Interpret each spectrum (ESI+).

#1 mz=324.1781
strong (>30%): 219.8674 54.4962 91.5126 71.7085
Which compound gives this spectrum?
Ion formula probably C15H27NNaO5+. A better scan would help confirm this. Some main peaks are unassigned, so the spectrum may be mixed. tR 5.2 min. Energy setting: 32.

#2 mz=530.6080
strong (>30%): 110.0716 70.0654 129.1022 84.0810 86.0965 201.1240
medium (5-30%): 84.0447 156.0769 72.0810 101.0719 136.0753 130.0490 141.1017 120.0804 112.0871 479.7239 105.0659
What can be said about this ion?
Low-mass fragments fit 129.1022 C6H13N2O+, 110.0716 C5H8N3+, 86.0965 C5H12N+, 84.0810 C5H10N+, 70.0654 C4H8N+. tR 5.2 min. Energy setting: 32.

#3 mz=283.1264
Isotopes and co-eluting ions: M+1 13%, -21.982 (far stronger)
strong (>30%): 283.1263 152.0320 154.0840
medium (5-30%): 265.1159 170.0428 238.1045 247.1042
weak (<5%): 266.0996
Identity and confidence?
[M+Na]+ of C11H20N2O5; a weak lead is gamma-Glutamylleucine, CC(C)CC(NC(=O)CCC(N)C(=O)O)C(=O)O or something close to it. Likely class: Carboxylic acids and derivatives. tR 5.2 min. Energy setting: 32.
Candidates for C11H20N2O5 [M+Na]+, with the chance of each: gamma-Glutamylleucine, CC(C)CC(NC(=O)CCC(N)C(=O)O)C(=O)O, p=0.15; gamma-Glu-Ile, CCC(C)C(NC(=O)CCC(N)C(=O)O)C(=O)O, p=0.05; not listed, p=0.80

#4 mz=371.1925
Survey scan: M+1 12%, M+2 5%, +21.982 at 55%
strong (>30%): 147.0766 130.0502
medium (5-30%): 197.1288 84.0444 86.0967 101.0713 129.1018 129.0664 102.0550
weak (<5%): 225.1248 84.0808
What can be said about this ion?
Peaks explained: 197.1288 C10H17N2O2+, 147.0766 C5H11N2O3+, 130.0502 C5H8NO3+, 84.0444 C4H6NO+. Ion C16H27N4O6+, likely [M+H]+ of C16H26N4O6; structure open. Likely class: Carboxylic acids and derivatives. tR 5.2 min. Energy setting: 32.
Candidates for C16H26N4O6 [M+H]+, with the chance of each: CC(C)CC(NC(=O)C1CCC(=O)N1)C(=O)NC(CCC(N)=O)C(=O)O (in silico), p=0.07; CCC(C)C(NC(=O)C1CCC(=O)N1)C(=O)NC(CCC(N)=O)C(=O)O (in silico), p=0.05; not listed, p=0.88

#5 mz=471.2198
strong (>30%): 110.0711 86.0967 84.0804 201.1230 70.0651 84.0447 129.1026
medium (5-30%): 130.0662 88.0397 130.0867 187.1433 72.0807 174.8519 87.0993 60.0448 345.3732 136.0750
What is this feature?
Tentative formulas, best first: C19H31N6O8+ 0.19. Low-mass fragments fit 110.0711 C5H8N3+, 86.0967 C5H12N+, 84.0804 C5H10N+, 84.0447 C4H6NO+, 70.0651 C4H8N+. The spectrum may be mixed. tR 5.3 min. Energy setting: 32.

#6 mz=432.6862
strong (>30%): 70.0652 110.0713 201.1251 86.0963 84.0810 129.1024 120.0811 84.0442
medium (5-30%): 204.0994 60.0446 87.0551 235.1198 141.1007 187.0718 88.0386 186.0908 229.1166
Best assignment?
Low-mass fragments fit 129.1024 C6H13N2O+, 110.0713 C5H8N3+, 86.0963 C5H12N+, 84.0810 C5H10N+, 70.0652 C4H8N+. The spectrum may be mixed. tR 5.3 min. Energy setting: 32.

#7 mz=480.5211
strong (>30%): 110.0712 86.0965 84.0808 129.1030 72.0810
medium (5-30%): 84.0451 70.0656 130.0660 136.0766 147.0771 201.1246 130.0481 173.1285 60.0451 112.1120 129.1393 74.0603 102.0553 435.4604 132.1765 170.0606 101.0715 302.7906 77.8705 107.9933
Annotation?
Low-mass fragments fit 110.0712 C5H8N3+, 86.0965 C5H12N+, 84.0808 C5H10N+, 72.0810 C4H10N+, 70.0656 C4H8N+. The spectrum may be mixed. tR 5.3 min. Energy setting: 32.

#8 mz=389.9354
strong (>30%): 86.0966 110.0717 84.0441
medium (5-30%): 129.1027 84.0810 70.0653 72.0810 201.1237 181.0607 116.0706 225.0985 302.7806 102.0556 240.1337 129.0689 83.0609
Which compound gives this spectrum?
Low-mass fragments fit 129.1027 C6H13N2O+, 110.0717 C5H8N3+, 86.0966 C5H12N+, 84.0810 C5H10N+, 84.0441 C4H6NO+. The spectrum may be mixed. tR 5.3 min. Energy setting: 32.

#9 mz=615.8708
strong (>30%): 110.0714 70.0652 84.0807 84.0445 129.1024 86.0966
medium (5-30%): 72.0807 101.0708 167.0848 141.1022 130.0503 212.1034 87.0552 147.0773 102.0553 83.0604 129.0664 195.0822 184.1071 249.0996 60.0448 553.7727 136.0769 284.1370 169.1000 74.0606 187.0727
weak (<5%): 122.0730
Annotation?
Low-mass fragments fit 129.1024 C6H13N2O+, 110.0714 C5H8N3+, 84.0807 C5H10N+, 84.0445 C4H6NO+, 70.0652 C4H8N+. The spectrum may be mixed. tR 5.3 min. Energy setting: 32.

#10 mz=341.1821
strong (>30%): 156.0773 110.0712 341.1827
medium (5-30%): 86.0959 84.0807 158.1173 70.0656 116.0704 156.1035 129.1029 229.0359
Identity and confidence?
Low-mass fragments fit 158.1173 C8H16NO2+, 156.0773 C6H10N3O2+, 110.0712 C5H8N3+, 84.0807 C5H10N+, 70.0656 C4H8N+. The spectrum may be mixed. tR 5.3 min. Energy setting: 32.

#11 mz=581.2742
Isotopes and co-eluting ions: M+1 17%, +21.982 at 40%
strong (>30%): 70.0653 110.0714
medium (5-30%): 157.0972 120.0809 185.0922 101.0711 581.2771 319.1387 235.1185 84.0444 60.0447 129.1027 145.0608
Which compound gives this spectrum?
Low-mass fragments fit 157.0972 C7H13N2O2+, 120.0809 C8H10N+, 110.0714 C5H8N3+, 101.0711 C4H9N2O+, 70.0653 C4H8N+. tR 5.3 min. Energy setting: 32.

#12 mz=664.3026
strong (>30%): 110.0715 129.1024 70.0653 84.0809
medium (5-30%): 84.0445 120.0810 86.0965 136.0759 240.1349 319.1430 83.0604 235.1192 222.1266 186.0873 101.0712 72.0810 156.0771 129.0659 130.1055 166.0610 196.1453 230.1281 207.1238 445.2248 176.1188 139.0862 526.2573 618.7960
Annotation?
Low-mass fragments fit 129.1024 C6H13N2O+, 110.0715 C5H8N3+, 84.0809 C5H10N+, 84.0445 C4H6NO+, 70.0653 C4H8N+. The spectrum may be mixed. tR 5.3 min. Energy setting: 32.

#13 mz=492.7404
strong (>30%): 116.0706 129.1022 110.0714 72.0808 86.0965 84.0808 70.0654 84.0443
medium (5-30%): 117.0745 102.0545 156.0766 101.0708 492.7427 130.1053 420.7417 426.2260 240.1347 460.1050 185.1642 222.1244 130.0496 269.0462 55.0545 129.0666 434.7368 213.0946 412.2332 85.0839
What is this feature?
Low-mass fragments fit 129.1022 C6H13N2O+, 116.0706 C5H10NO2+, 110.0714 C5H8N3+, 86.0965 C5H12N+, 72.0808 C4H10N+. The spectrum may be mixed. tR 5.3 min. Energy setting: 32.

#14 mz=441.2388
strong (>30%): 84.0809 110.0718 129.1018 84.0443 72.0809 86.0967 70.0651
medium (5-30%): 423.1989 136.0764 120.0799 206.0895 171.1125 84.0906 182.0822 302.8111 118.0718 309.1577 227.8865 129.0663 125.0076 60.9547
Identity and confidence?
Low-mass fragments fit 110.0718 C5H8N3+, 86.0967 C5H12N+, 84.0809 C5H10N+, 84.0443 C4H6NO+, 72.0809 C4H10N+. The spectrum may be mixed. tR 5.3 min. Energy setting: 32.

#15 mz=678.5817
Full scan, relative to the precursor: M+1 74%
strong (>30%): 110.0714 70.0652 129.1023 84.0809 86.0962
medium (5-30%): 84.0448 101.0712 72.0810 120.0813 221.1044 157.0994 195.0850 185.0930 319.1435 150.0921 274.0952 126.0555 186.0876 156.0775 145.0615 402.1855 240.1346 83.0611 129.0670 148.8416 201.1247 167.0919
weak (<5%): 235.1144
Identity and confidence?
Low-mass fragments fit 129.1023 C6H13N2O+, 110.0714 C5H8N3+, 86.0962 C5H12N+, 84.0809 C5H10N+, 70.0652 C4H8N+. tR 5.3 min. Energy setting: 32.

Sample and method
Mass spectrometer: Thermo Q Exactive HF-X Orbitrap
Run type: pooled QC
This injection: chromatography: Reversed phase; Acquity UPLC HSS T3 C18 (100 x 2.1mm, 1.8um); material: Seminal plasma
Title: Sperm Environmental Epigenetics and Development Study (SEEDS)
